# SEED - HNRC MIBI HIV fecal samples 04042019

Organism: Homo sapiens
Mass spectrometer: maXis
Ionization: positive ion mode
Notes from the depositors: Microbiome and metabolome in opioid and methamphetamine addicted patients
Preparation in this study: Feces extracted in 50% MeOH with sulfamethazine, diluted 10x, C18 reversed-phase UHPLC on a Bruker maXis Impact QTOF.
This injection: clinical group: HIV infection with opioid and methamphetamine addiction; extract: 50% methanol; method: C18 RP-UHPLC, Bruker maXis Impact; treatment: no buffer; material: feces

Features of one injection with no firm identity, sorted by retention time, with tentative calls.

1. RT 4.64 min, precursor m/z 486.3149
486.3141 100 C29H44NO5+ (precursor)
430.3257 71 C27H44NO3+ loss of C2O2
273.2172 34 C19H29O+
468.3056 31 C29H42NO4+ loss of H2O
412.3164 24 C27H42NO2+ loss of C2H2O3
450.2946 22 C29H40NO3+ loss of 2 H2O
383.2894 21 C26H39O2+
472.3332 11
469.3079 11
255.2065 11 C19H27+
451.2962 11
431.3272 10
161.1313 9 C12H17+
447.2398 7
165.0878 6
413.3219 4
384.2911 4
179.1029 4
465.2456 4
180.0993 4 C10H14NO2+
429.2249 4
124.0737 4 C7H10NO+
483.2468 4
470.3175 4
121.0618 4
178.1173 3
133.0997 3 C10H13+
432.2858 3 C29H38NO2+ loss of 3 H2O
166.0846 3 C9H12NO2+
274.2195 3
147.0783 3 C10H11O+
359.1542 3
201.1572 3
468.2529 3
466.2355 3
83.0836 3
Best ion formula, uncertain: C29H44NO5+. A better scan would help confirm this. (p = 0.79)

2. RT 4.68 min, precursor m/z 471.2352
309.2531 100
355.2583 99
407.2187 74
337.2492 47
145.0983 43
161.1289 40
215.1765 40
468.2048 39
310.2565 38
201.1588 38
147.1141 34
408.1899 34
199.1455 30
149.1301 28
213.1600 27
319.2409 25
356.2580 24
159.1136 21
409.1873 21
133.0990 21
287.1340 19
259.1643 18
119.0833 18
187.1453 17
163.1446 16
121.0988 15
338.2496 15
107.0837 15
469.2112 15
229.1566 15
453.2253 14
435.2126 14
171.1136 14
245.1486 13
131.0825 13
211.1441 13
Best ion formula, uncertain: C24H39O7S+. A better scan would help confirm this.

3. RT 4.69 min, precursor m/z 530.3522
156.0736 100
512.3428 58 C30H46N3O4+ loss of H2O
530.3501 55 C30H48N3O5+ (precursor)
110.0701 32 C5H8N3+
494.3314 29 C30H44N3O3+ loss of 2 H2O
513.3474 19
495.3376 13
156.0107 10
157.0774 9
241.0938 9 C14H13N2O2+
339.2657 9 C24H35O+
443.2811 7
180.0992 6 C10H14NO2+
514.3420 5
95.0822 5
411.2130 5
448.3224 5
257.1587 4
321.2480 4
202.1555 4
159.1476 4
344.1625 4
129.0679 3
172.0027 3
254.0437 3
447.2403 3
496.3416 3
109.1000 3
301.1525 3
527.2916 3
509.2468 3
Ion formula C30H48N3O5+; adduct and structure open. (p = 1.00)

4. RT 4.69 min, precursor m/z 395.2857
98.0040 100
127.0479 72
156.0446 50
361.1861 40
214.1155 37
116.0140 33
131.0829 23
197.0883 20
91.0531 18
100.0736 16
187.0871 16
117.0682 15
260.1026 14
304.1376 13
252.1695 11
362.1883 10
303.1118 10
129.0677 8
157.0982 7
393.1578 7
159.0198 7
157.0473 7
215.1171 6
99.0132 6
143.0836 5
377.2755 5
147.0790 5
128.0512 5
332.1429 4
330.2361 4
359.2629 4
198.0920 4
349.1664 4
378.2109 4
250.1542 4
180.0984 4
Best ion formula, uncertain: C22H39N2O4+. A better scan would help confirm this.

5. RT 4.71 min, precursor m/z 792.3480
606.2676 100
607.2705 39
792.3482 15 C40H54N7O6S2+ (precursor)
608.2696 11
545.2522 10
562.2783 9
491.2603 7
98.0039 7 C4H4NS+
448.2540 7
446.2392 5
463.2646 4
546.2553 3
563.2816 3
519.2000 3
100.0739 3
492.2629 2
214.1155 2
609.2711 2
449.2571 2
187.0865 2
361.1867 2
507.2553 2
705.2808 2
447.2428 1
197.0890 1
464.2674 1
383.1702 1
458.1845 1
547.2546 1
364.1980 1
332.1422 1
Tentatively CN(Cc1csc(C(C)(C)O)n1)C(=O)NC(CCN1CCOCC1)C(=O)NC(CCC(Cc1ccccc1)NC(=O)OCc1cncs1)Cc1ccccc1 (C40H53N7O6S2, [M+H]+). (p = 0.60).
Structure candidates for C40H53N7O6S2 [M+H]+, most likely first: 0.60 CN(Cc1csc(C(C)(C)O)n1)C(=O)NC(CCN1CCOCC1)C(=O)NC(CCC(Cc1ccccc1)NC(=O)OCc1cncs1)Cc1ccccc1; 0.04 CC(CO)c1nc(CN(C)C(=O)NC(CCN2CCOCC2)C(=O)NC(CCC(Cc2ccccc2)NC(=O)OCc2cncs2)Cc2ccccc2)cs1 (in silico); 0.36 other

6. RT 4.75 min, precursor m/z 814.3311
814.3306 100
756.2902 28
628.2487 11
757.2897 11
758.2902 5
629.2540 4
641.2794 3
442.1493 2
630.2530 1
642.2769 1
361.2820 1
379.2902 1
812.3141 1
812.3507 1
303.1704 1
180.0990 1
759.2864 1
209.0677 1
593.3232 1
Tentatively CN(Cc1csc(C(C)(C)O)n1)C(=O)NC(CCN1CCOCC1)C(=O)NC(CCC(Cc1ccccc1)NC(=O)OCc1cncs1)Cc1ccccc1 (C40H53N7O6S2, [M+Na]+). (p = 0.69).
Structure candidates for C40H53N7O6S2 [M+Na]+, most likely first: 0.69 CN(Cc1csc(C(C)(C)O)n1)C(=O)NC(CCN1CCOCC1)C(=O)NC(CCC(Cc1ccccc1)NC(=O)OCc1cncs1)Cc1ccccc1; 0.31 other

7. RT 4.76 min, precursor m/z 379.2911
344.2533 100 C22H34NO2+ loss of H2O + NH3
361.2796 82 C22H37N2O2+ loss of H2O
175.0732 44 C11H11O2+
147.0780 39 C10H11O+
245.1858 37
273.1812 36
163.0724 30
151.0733 29 C9H11O2+
175.1094 22 C12H15O+
255.1705 21 C13H23N2O3+
185.0934 20 C13H13O+
161.0933 20 C11H13O+
171.1141 19 C13H15+
345.2560 19
129.0677 19 C10H9+
290.2064 18 C18H28NO2+ loss of C4H11NO
143.0831 18 C11H11+
203.1031 17 C13H15O2+
362.2831 17
81.0682 16 C6H9+
227.1759 16 C12H23N2O2+
189.0880 15 C12H13O2+
140.0508 14
72.0794 14 C4H10N+
199.1082 13 C9H15N2O3+
157.0979 13
135.0793 13 C9H11O+
123.1146 13 C9H15+
105.0674 11
246.1892 11
119.0825 11
117.0671 11
133.0622 11 C9H9O+
109.0994 11 C8H13+
206.1139 10 C12H16NO2+
189.1235 10 C8H17N2O3+
Best ion formula, uncertain: C22H39N2O3+. (p = 0.54)

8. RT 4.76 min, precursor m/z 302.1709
123.0417 100 C7H7O2+
302.1715 68 C18H24NO3+ (precursor)
243.1460 68
112.0737 63 C6H10NO+
169.0619 44 C12H9O+
179.1267 29
141.0670 25
138.0887 24 C8H12NO+
164.1044 21 C10H14NO+
215.1150 15
244.1499 14
180.1349 14
166.0833 12
230.1378 10
197.0561 10
149.0574 9 C9H9O2+
84.0791 9 C5H10N+
131.0465 9
228.1226 9
215.0665 9 C13H11O3+ loss of C5H13N
178.1189 8
148.0725 7
124.0448 7
180.0969 7
189.0883 7 C12H13O2+
124.0731 6 C7H10NO+
86.0951 6 C5H12N+
226.1206 6 C15H16NO+ loss of C3H8O2
229.1284 6
151.0954 5
103.0522 5 C8H7+
113.0778 5
175.0738 5 C11H11O2+
215.1504 5
187.0716 4
214.1076 4
Best ion formula, uncertain: C18H24NO3+. A better scan would help confirm this. (p = 0.70).
Structure candidates for C18H23NO3 [M+H]+, most likely first: 0.12 O=C(C=CC=CCCc1ccc(O)c(O)c1)N1CCCCC1 (in silico); 0.88 other

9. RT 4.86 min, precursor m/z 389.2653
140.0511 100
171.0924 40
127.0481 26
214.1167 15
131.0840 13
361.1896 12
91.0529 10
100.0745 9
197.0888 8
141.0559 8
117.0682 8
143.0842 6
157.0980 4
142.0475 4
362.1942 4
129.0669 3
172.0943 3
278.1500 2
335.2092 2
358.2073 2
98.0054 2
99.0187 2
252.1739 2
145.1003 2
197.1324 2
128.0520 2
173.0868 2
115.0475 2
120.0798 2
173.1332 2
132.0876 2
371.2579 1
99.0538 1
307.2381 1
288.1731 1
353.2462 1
Ion formula C24H37O4+; adduct and structure open. A better scan would help confirm this. Much of the strong signal is not assigned to this ion.

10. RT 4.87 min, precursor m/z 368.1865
132.0091 100 C4H6NO2S+
322.1805 32 C18H28NO2S+ loss of CH2O2
308.1649 28 C17H26NO2S+ loss of C2H4O2
262.1589 25
368.1856 24 C19H30NO4S+ (precursor)
86.0044 15 C3H4NS+
116.0688 13 C5H10NO2+
95.0851 13 C7H11+
91.0529 13 C7H7+
145.1000 12 C11H13+
93.0686 12 C7H9+
309.1680 10
133.1021 10 C7H17S+
160.0405 9 C6H10NO2S+
323.1852 9
161.1299 9 C12H17+
131.0129 8
131.0844 8 C10H11+
117.0680 7 C9H9+
204.1754 7
147.1134 7
107.0839 7 C8H11+
98.0067 7 C4H4NS+
79.0534 7 C6H7+
185.1311 7 C14H17+
169.0974 6
146.0255 6 C5H8NO2S+
180.1016 6 C10H14NO2+
353.1939 6
205.1761 6
106.0605 5
135.1157 5 C10H15+
219.1181 5 C14H19S+
111.0251 5 C6H7S+
114.0517 5
324.1782 5
Likely formula C19H29NO4S ([M+H]+, ion C19H30NO4S+). A better scan would help confirm this. (p = 0.83)

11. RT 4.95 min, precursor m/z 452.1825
172.0046 100 C6H6NO3S+
124.0379 39 C6H6NO2+
202.1561 19 C14H20N+
237.1936 18 C14H25N2O+
108.0432 17 C6H6NO+
220.1678 16 C14H22NO+
120.0801 13 C8H10N+
146.0942 11 C10H12N+
173.0072 10
408.1880 7 C20H30N3O4S+ loss of CO2
129.0678 7 C10H9+
257.0929 7
164.1059 6 C10H14NO+
86.0975 5 C5H12N+
281.1830 4 C15H25N2O3+
174.0021 4 C5H4NO6+
263.1745 4
255.2414 4
158.0923 4
80.0480 3
238.1991 3
125.0409 3
127.1230 3
91.0520 3
203.1608 3
134.0938 2
200.1429 2
147.0804 2
167.0842 2
221.1697 2
183.1116 2
113.1045 2
100.1122 2
219.1843 2
146.0588 2
95.0854 2
Best ion formula, uncertain: C21H30N3O6S+. Class: Benzene and substituted derivatives. (p = 0.67)

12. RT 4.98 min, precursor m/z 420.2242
295.1409 100 C18H19N2O2+
166.0844 31 C9H12NO2+
130.0628 17 C9H8N+
296.1448 16
180.0993 9 C10H14NO2+
280.1186 4
167.0864 4
277.1312 2
131.0658 2
222.1163 2
297.1465 2
303.1686 2
235.1193 1
236.1274 1
291.1669 1
164.0665 1
Best ion formula, uncertain: C25H30N3O3+. (p = 0.61)

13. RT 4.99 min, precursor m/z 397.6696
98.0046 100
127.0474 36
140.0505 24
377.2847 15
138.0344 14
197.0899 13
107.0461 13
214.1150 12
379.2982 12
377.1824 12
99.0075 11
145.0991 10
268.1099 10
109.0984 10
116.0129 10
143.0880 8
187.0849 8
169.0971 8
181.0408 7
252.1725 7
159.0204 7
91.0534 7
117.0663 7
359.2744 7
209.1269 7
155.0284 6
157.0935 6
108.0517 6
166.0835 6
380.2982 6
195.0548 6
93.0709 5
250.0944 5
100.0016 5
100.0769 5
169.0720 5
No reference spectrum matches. Formula: undetermined. Low-mass fragments fit 100.0016 C3H2NO3+, 93.0709 C7H9+.

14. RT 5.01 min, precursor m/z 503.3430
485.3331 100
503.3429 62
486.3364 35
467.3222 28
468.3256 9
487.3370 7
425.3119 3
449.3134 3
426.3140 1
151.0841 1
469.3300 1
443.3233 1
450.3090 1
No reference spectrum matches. Formula: undetermined. Mass differences fit H2O to 485.3331, 2 H2O to 467.3222.

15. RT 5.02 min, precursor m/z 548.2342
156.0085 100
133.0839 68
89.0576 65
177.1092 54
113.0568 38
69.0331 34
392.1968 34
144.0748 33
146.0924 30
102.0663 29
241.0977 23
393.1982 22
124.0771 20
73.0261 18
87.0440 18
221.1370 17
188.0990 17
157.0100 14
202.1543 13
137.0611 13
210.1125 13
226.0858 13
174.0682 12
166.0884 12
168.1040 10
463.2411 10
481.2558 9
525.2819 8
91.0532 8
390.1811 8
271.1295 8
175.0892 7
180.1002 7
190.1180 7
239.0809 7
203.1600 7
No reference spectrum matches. Formula: undetermined. Low-mass fragments fit 89.0576 C4H9O2+, 87.0440 C4H7O2+. Commonly read as 89.0576 (polyethylene glycol unit), though other structures fit.

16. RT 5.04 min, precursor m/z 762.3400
606.2678 100
607.2712 42
98.0042 18 C4H4NS+
762.3381 15 C39H52N7O5S2+ (precursor)
448.2540 14
545.2527 14
562.2784 12
608.2721 12
491.2599 11
463.2659 10
446.2397 8
353.1628 7
546.2571 6
361.1862 5
214.1149 5
580.2883 5
266.0923 4
519.2014 4
140.0508 4 C7H10NS+
197.0877 4
133.0833 4
349.1713 4
563.2798 4
493.2269 4
177.1094 4
492.2624 4
157.0768 3
464.2672 3
100.0748 3
124.0779 3
449.2605 3
447.2443 3
609.2744 3
675.3245 3
127.0480 3
581.2910 3
Likely formula C39H51N7O5S2 ([M+H]+, ion C39H52N7O5S2+). Class: Carboxylic acids and derivatives. (p = 0.99).
Structure candidates for C39H51N7O5S2 [M+H]+, most likely first: 0.12 CC(C)c1nc(CNC(=O)NC(CCN2CCOCC2)C(=O)NC(CCC(Cc2ccccc2)NC(=O)OCc2cncs2)Cc2ccccc2)cs1 (in silico); 0.07 CCc1nc(CN(C)C(=O)NC(CCN2CCOCC2)C(=O)NC(CCC(Cc2ccccc2)NC(=O)OCc2cncs2)Cc2ccccc2)cs1 (in silico); 0.81 other
